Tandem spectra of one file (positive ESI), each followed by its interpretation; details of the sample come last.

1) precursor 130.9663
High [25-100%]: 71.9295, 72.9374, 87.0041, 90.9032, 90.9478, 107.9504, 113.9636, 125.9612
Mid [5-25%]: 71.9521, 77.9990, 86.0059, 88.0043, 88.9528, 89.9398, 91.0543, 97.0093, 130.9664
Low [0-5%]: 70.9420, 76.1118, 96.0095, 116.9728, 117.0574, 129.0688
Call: Likely inorganic or metal-containing ion. RT = 290 s

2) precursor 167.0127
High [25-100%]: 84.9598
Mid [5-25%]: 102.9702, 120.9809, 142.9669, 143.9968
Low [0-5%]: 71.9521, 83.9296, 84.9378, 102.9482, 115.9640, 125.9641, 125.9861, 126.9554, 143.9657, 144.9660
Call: Likely inorganic or metal-containing ion. RT = 328 s

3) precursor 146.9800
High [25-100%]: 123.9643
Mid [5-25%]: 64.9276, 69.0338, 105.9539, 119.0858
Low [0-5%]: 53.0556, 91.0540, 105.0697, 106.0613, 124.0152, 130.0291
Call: Likely inorganic or metal-containing ion. RT = 332 s

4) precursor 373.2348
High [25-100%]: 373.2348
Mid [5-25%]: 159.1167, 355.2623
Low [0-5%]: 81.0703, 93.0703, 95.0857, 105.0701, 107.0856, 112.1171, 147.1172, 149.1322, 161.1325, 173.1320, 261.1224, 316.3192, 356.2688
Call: Ion formula probably C21H34NaO4+. RT = 304 s.
Peaks:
- 81.0703: C6H9+
- 93.0703: C7H9+
- 95.0857: C7H11+
- 105.0701: C8H9+
- 107.0856: C8H11+
- 147.1172: C11H15+
- 149.1322: C11H17+
- 159.1167: C12H15+
- 161.1325: C12H17+
- 173.1320: C13H17+
- 373.2348: precursor
Candidates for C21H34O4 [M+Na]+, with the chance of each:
- 0.38 Tetrahydrocorticosterone, CC12CC(O)C3C(CCC4CC(O)CCC43C)C1CCC2C(=O)CO
- 0.62 not listed

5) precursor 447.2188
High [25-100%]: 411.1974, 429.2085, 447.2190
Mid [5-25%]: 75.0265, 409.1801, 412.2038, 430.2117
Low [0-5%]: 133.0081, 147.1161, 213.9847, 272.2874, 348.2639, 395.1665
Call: Losses from the precursor: H2O to 429.2085, 2 H2O to 411.1974. RT = 308 s

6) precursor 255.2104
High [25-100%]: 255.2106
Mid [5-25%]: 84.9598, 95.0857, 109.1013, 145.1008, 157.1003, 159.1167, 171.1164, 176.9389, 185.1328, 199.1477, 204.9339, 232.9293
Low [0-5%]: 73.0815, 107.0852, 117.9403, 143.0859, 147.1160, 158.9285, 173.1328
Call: Ion formula C19H27+; adduct and structure open. This scan alone may not settle the call. RT = 304 s.
Peaks:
- 95.0857: C7H11+ loss of C12H16
- 107.0852: C8H11+ loss of C11H16
- 109.1013: C8H13+ loss of C11H14
- 143.0859: C11H11+ loss of C8H16
- 145.1008: C11H13+ loss of C8H14
- 147.1160: C11H15+ loss of C8H12
- 157.1003: C12H13+ loss of C7H14
- 159.1167: C12H15+ loss of C7H12
- 171.1164: C13H15+ loss of C6H12
- 173.1328: C13H17+ loss of C6H10
- 185.1328: C14H17+ loss of C5H10
- 199.1477: C15H19+ loss of C4H8
- 255.2106: precursor

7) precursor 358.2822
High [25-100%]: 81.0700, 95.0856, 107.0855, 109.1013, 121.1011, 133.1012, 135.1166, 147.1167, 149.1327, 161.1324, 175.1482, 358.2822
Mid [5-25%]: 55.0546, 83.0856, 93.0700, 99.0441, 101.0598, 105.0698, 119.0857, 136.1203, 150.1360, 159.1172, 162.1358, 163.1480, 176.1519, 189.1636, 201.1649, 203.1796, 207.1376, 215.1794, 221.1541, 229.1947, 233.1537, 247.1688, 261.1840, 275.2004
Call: [M+H-2H2O]+ of C24H40O4; a weak lead is ChenoDeoxyCholic acid, CC(CCC(=O)O)C1CCC2C3C(O)CC4CC(O)CCC4(C)C3CCC12C or something close to it. What was isolated is the M+1 isotope of that ion. RT = 298 s

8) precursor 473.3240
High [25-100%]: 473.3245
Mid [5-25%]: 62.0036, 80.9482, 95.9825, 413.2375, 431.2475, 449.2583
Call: Ion formula probably C29H45O5+. This scan alone may not settle the call. RT = 313 s

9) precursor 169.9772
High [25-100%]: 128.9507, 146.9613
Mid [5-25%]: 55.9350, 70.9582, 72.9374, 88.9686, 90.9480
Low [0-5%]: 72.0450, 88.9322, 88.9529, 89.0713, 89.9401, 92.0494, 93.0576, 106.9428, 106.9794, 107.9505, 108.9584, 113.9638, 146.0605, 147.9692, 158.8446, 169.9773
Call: Likely inorganic or metal-containing ion. RT = 328 s

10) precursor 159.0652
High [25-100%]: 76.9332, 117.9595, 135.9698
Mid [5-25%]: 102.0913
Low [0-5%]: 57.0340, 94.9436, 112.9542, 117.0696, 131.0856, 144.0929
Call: Likely inorganic or metal-containing ion. RT = 329 s

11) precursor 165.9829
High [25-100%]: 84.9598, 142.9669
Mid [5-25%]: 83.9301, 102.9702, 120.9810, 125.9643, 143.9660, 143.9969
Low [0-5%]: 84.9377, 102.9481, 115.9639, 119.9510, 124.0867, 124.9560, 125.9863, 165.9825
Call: Likely inorganic or metal-containing ion. RT = 317 s

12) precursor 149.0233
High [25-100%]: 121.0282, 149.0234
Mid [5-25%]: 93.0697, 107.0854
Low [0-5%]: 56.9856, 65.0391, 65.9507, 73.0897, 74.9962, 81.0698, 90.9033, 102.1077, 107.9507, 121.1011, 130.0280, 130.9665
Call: Ion formula C8H5O3+; adduct and structure open. RT = 300 s

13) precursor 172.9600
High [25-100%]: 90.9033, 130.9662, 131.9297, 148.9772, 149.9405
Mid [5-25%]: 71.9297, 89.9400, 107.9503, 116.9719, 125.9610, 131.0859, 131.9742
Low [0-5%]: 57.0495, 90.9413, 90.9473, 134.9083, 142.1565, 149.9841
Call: Likely inorganic or metal-containing ion. RT = 329 s

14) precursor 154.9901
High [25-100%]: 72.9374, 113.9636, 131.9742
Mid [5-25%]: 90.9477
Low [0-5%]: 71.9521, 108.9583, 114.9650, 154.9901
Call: Likely inorganic or metal-containing ion. RT = 300 s

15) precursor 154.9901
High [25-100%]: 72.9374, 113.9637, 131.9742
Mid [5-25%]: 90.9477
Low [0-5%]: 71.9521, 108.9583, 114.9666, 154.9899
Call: Likely inorganic or metal-containing ion. RT = 325 s

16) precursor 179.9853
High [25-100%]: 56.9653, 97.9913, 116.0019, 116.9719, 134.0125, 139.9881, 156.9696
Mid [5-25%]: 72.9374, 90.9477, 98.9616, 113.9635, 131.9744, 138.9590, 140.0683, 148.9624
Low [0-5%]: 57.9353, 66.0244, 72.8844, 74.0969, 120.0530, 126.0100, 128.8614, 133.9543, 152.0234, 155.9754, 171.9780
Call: Likely inorganic or metal-containing ion. RT = 330 s

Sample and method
Organism: Rattus norvegicus
Instrument: Q Exactive
Method: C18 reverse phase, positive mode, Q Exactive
Setting: site MI
Material: cecum
Extract: 50% MeOH
Project: CMI - SEED - Cecum Metabolomics
Keywords: rat, cecum, SEED, CMI
MassIVE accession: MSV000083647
